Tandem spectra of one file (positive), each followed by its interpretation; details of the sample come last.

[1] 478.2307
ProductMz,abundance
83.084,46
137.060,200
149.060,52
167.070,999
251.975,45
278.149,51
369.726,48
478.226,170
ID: Not annotated. RT = 104 s

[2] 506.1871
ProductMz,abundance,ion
85.029,120,C4H5O2+
87.044,228,C4H7O2+
97.029,354,C5H5O2+
115.039,525,C5H7O3+
133.049,272,C5H9O4+
145.028,142,C9H5O2+
150.077,81,C5H12NO4+
177.055,999,C10H9O3+
195.065,696,C10H11O4+
441.192,43,
ID: [M+NH4]+ of C21H28O13; probably COc1cc(C=CC(=O)O)ccc1OC1OC(CO)C(O)C(O)C1OC1OCC(O)(CO)C1O or a near isomer. RT = 105 s.
Candidates for C21H28O13 [M+NH4]+, with the chance of each: COc1cc(C=CC(=O)O)ccc1OC1OC(CO)C(O)C(O)C1OC1OCC(O)(CO)C1O 0.24; not listed 0.76

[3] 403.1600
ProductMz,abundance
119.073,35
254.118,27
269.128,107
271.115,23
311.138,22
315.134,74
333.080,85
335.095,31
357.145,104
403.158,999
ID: Ion formula probably C16H28NaO10+. This ion alone may not settle the call. RT = 107 s

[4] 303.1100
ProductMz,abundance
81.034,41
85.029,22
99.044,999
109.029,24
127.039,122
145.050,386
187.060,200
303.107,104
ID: Small ions: 127.039 C6H7O3+, 99.044 C5H7O2+. RT = 126 s

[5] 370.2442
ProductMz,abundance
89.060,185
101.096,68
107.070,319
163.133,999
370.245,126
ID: Tentative formulas, best first: C16H36NO8+, score 0.85. If right, neutral C16H32O8, [M+NH4]+. Under C16H36NO8+: assigned ions: 163.133 C8H19O3+, 107.070 C4H11O3+, 101.096 C6H13O+, 89.060 C4H9O2+. RT = 132 s

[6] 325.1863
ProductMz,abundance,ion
83.086,79,C6H11+
89.060,697,C4H9O2+
97.028,69,C5H5O2+
101.096,244,C6H13O+
107.070,726,C4H11O3+
136.076,49,
137.079,43,
163.133,999,C8H19O3+
226.970,44,
253.172,46,
ID: [M+H]+ of C14H28O8; probably CCCCOCCOCCOC1OC(CO)C(O)C(O)C1O or a near isomer. Class: Organooxygen compounds. RT = 133 s.
Candidates for C14H28O8 [M+H]+, with the chance of each: CCCCOCCOCCOC1OC(CO)C(O)C(O)C1O 0.71; not listed 0.29

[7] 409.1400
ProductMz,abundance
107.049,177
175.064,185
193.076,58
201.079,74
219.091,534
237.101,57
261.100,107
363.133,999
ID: Reads as metal adduct ion. RT = 134 s

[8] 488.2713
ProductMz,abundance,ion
85.029,218,C4H5O2+
97.029,188,C5H5O2+
101.096,217,C6H13O+
115.039,102,C5H7O3+
117.091,228,C6H13O2+
127.039,106,C6H7O3+
133.050,91,C5H9O4+
145.050,107,C6H9O4+
159.138,41,C9H19O2+
177.149,999,C9H21O3+
ID: Ion formula probably C20H42NO12+. RT = 136 s

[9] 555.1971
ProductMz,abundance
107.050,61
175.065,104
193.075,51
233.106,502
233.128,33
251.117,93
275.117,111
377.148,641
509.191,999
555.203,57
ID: Mass differences fit CH2O2 to 509.191. Small ions: 107.050 C7H7O+. RT = 140 s

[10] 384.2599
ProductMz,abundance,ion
75.085,23,
85.029,25,
101.096,200,C6H13O+
109.889,21,
117.091,254,C6H13O2+
148.875,22,
159.138,26,
177.149,999,C9H21O3+
384.261,45,C17H38NO8+ (precursor)
ID: Ion formula probably C17H38NO8+. RT = 140 s

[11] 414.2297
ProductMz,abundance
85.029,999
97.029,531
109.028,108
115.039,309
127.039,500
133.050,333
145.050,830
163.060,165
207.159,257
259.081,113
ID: Small ions: 163.060 C6H11O5+, 145.050 C6H9O4+, 133.050 C5H9O4+, 127.039 C6H7O3+, 115.039 C5H7O3+, 109.028 C6H5O2+, 97.029 C5H5O2+, 85.029 C4H5O2+. Tentative formulas, best first: C24H32NO5+, score 0.14. RT = 144 s

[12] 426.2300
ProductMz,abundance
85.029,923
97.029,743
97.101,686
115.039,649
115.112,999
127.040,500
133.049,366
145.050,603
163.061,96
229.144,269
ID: Small ions: 127.040 C6H7O3+, 115.112 C7H15O+, 115.039 C5H7O3+, 97.101 C7H13+, 97.029 C5H5O2+, 85.029 C4H5O2+. Tentative formulas, best first: C22H36NO5S+, score 0.09. RT = 145 s

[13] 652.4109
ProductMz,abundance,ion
87.044,145,C4H7O2+
89.060,999,C4H9O2+ from *CCOCCO
107.049,52,C7H7O+
131.070,32,
133.086,595,C6H13O3+ from *CCOCCOCCO
137.939,33,
177.112,156,C8H17O4+ from *CCOCCOCCOCCO
207.139,48,C13H19O2+
296.370,31,
341.160,36,
ID: Likely HO-PEG14-OH, OCCOCCOCCOCCOCCOCCOCCOCCOCCOCCOCCOCCOCCOCCO (C28H58O15, [M+NH4]+). Class: Organooxygen compounds. RT = 151 s.
Candidates for C28H58O15 [M+NH4]+, with the chance of each: HO-PEG14-OH, OCCOCCOCCOCCOCCOCCOCCOCCOCCOCCOCCOCCOCCOCCO 0.85; not listed 0.15

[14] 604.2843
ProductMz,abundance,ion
85.029,341,C4H5O2+
87.008,125,C3H3O3+
97.029,157,C5H5O2+
101.096,371,C6H13O+
105.019,311,C3H5O4+
109.029,126,C6H5O2+
127.039,402,C6H7O3+
145.050,122,C6H9O4+
177.149,999,C9H21O3+
231.051,132,C9H11O7+
ID: Ion formula probably C24H46NO16+. RT = 153 s

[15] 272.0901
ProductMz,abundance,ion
106.063,238,C5H9NNa+
161.022,226,C7H6NaO3+
171.821,48,
192.911,52,
272.090,999,C13H15NNaO4+ (precursor)
ID: Ion formula probably C13H15NNaO4+. RT = 154 s

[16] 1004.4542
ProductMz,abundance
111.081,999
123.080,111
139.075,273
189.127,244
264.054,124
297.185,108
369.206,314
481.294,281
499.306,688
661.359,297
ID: Small ions: 123.080 C8H11O+, 111.081 C7H11O+. RT = 177 s

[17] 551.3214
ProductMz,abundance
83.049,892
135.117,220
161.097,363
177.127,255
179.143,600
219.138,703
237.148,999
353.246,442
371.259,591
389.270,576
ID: Mass differences fit C6H10O5 to 389.270, C6H12O6 to 371.259. Small ions: 135.117 C10H15+, 83.049 C5H7O+. RT = 180 s

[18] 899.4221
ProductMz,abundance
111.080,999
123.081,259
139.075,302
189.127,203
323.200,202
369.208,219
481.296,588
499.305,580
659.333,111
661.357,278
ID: Small ions: 123.081 C8H11O+, 111.080 C7H11O+. RT = 182 s

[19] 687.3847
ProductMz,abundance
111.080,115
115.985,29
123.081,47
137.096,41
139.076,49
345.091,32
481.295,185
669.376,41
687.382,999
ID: Mass differences fit H2O to 669.376. Small ions: 139.076 C8H11O2+, 111.080 C7H11O+. RT = 186 s

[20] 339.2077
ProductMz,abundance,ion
131.086,22,
148.112,999,C10H14N+
190.087,116,C11H12NO2+
216.132,31,
230.142,526,C14H18N2O+•
243.135,24,
265.035,22,
294.186,26,
321.199,35,
322.179,29,
ID: [M+H]+ of C21H26N2O2; a weak lead is 2-amino-2-benzyl-1-(4-morpholin-4-ylphenyl)butan-1-one, CCC(N)(Cc1ccccc1)C(=O)c1ccc(N2CCOCC2)cc1 or something close to it. RT = 186 s.
Candidates for C21H26N2O2 [M+H]+, with the chance of each: 2-amino-2-benzyl-1-(4-morpholin-4-ylphenyl)butan-1-one, CCC(N)(Cc1ccccc1)C(=O)c1ccc(N2CCOCC2)cc1 0.26; CC(N)(CCc1ccccc1)C(=O)c1ccc(N2CCOCC2)cc1 (in silico) 0.03; not listed 0.71

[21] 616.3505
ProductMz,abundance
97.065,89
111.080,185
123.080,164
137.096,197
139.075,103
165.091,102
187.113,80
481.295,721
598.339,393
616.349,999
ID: Mass differences fit H2O to 598.339. Tentative formulas, best first: C34H50NO9+, score 0.67. Under C34H50NO9+: peaks explained: 598.339 C34H48NO8+, 481.295 C30H41O5+, 187.113 C13H15O+, 165.091 C10H13O2+, 139.075 C8H11O2+, 137.096 C9H13O+, 123.080 C8H11O+, 111.080 C7H11O+, 97.065 C6H9O+. RT = 188 s

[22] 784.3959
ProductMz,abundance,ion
95.086,211,C7H11+
122.027,680,C3H8NO2S+
189.128,200,C13H17O+
307.205,192,C22H27O+
325.216,370,C22H29O2+
343.228,309,C22H31O3+
371.222,741,C23H31O4+
465.300,307,C30H41O4+
483.310,999,C30H43O5+
622.341,716,C33H52NO8S+
ID: C39H62NO13S+; most likely C39H61NO13S as [M+H]+. No structure assigned. RT = 190 s

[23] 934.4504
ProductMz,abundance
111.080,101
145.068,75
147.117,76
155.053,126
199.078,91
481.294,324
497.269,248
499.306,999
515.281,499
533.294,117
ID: Small ions: 147.117 C11H15+, 111.080 C7H11O+. RT = 191 s

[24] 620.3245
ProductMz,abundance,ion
97.029,149,C5H5O2+
97.065,151,C6H9O+
111.080,67,C7H11O+
127.039,151,C6H7O3+
145.050,116,C6H9O4+
149.024,999,C8H5O3+
174.058,190,C7H12NO2S+
223.097,220,C12H15O4+
481.294,165,C30H41O5+
620.325,616,C33H50NO8S+ (precursor)
ID: Ion formula probably C33H50NO8S+. A better scan would help confirm this. RT = 195 s

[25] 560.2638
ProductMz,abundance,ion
76.022,61,C2H6NS+
93.070,59,C7H9+
116.017,134,C4H6NOS+
162.022,282,C5H8NO3S+
179.049,189,
235.170,71,C15H23O2+
310.180,227,C12H28N3O4S+
328.194,203,C17H30NO3S+
413.211,999,C20H33N2O5S+
560.263,49,C25H42N3O9S+ (precursor)
ID: C25H42N3O9S+; most likely C25H41N3O9S as [M+H]+. No structure assigned. Class: Carboxylic acids and derivatives. RT = 206 s

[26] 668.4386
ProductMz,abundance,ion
83.086,319,C6H11+
109.101,292,C8H13+
137.096,302,C9H13O+
159.117,182,C12H15+
335.237,169,C24H31O+
341.247,392,C23H33O2+
353.248,618,C24H33O2+
371.259,999,C24H35O3+
389.270,344,C24H37O4+
453.336,326,
ID: C36H62NO10+; most likely C36H58O10 as [M+NH4]+. No structure assigned. RT = 218 s

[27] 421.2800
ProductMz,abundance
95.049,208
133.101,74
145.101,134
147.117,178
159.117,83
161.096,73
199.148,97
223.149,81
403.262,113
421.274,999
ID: Tentative formulas, best first: C21H41O8+, score 0.62. If right, neutral C21H40O8, [M+H]+. Under C21H41O8+: fragment formulas: 223.149 C17H19+, 199.148 C15H19+, 161.096 C11H13O+, 159.117 C12H15+, 147.117 C11H15+, 145.101 C11H13+, 133.101 C10H13+, 95.049 C6H7O+. RT = 223 s

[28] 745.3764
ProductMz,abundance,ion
351.142,225,C16H24NaO7+
685.356,999,C36H54NaO11+ (loss of C2H4O2)
745.378,523,C38H58NaO13+ (precursor)
ID: [M+Na]+ of C38H58O13; probably Arvenin II, CC(=O)OC(C)(C)CCC(=O)C(C)(O)C1C(O)CC2(C)C3CC=C4C(CC(OC5OC(CO)C(O)C(O)C5O)C(=O)C4(C)C)C3(C)C(=O)CC12C or a near isomer. Class: Steroids and steroid derivatives. RT = 226 s.
Candidates for C38H58O13 [M+Na]+, with the chance of each: Arvenin II, CC(=O)OC(C)(C)CCC(=O)C(C)(O)C1C(O)CC2(C)C3CC=C4C(CC(OC5OC(CO)C(O)C(O)C5O)C(=O)C4(C)C)C3(C)C(=O)CC12C 0.45; not listed 0.55

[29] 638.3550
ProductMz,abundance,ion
85.065,413,C5H9O+
121.101,191,C9H13+
135.117,151,C10H15+
137.096,259,C9H13O+
179.143,348,C12H19O+
189.164,246,C14H21+
221.154,636,C14H21O2+
337.252,235,C24H33O+
355.263,999,C24H35O2+
373.274,884,C24H37O3+
ID: Ion formula probably C33H52NO11+. RT = 234 s

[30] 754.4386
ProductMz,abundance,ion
109.101,999,C8H13+
123.117,96,C9H15+
137.096,203,C9H13O+
173.133,200,C13H17+
335.238,167,C24H31O+
353.249,197,C24H33O2+
371.258,213,C24H35O3+
435.327,231,C30H43O2+
453.337,362,C30H45O3+
619.306,316,
ID: C39H64NO13+; most likely C39H60O13 as [M+NH4]+. No structure assigned. RT = 241 s

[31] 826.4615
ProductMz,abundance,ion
85.029,578,C4H5O2+
109.101,297,C8H13+
127.039,276,C6H7O3+
145.049,483,C6H9O4+
189.127,361,C13H17O+
325.215,446,C22H29O2+
343.227,319,C22H31O3+
367.226,292,C24H31O3+
385.238,518,C24H33O4+
467.316,999,C30H43O4+
ID: C42H68NO15+; most likely C42H64O15 as [M+NH4]+. No structure assigned. Class: Steroids and steroid derivatives. RT = 242 s

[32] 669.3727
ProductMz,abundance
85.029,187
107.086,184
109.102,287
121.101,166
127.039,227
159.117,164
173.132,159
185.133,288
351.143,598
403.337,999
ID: Small ions: 173.132 C13H17+, 159.117 C12H15+, 127.039 C6H7O3+, 121.101 C9H13+, 109.102 C8H13+, 107.086 C8H11+, 85.029 C4H5O2+. RT = 248 s

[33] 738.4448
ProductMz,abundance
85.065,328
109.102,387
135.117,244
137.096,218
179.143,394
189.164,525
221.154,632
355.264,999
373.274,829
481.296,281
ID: Small ions: 137.096 C9H13O+, 135.117 C10H15+, 109.102 C8H13+, 85.065 C5H9O+. Tentative formulas, best first: C39H64NO12+, score 0.26. RT = 252 s

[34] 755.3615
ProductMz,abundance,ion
138.942,12,
351.144,17,C18H23O7+
393.152,113,C18H26NaO8+
412.115,15,
507.310,72,
640.516,14,
655.009,13,
669.356,103,
711.373,270,C38H56NaO11+ (loss of CO2)
755.362,999,C39H56NaO13+ (precursor)
ID: C39H56NaO13+; most likely C39H56O13 as [M+Na]+. No structure assigned. RT = 258 s.
Candidates for C39H56O13 [M+Na]+, with the chance of each: CC(C)=CC1CC(C)(O)C2C(CC3(C)C4CC=C5C(CC(OC6OC(COC(=O)CC(=O)O)C(O)C(O)C6O)C(=O)C5(C)C)C4(C)C(=O)CC23C)O1 (in silico) 0.12; not listed 0.88

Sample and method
Organism or sample type: Cucumis melo
MS platform: Q Exactive
Preparation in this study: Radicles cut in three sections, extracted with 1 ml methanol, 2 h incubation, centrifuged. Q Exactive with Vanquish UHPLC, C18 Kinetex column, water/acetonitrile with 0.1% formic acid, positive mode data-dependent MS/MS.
This injection: extract: methanol; material: radicle section (root); treatment: untreated seeds (control); root section: inicio; time: 5 days after seed treatment
Dataset: Roots metabolome analysis bacteria
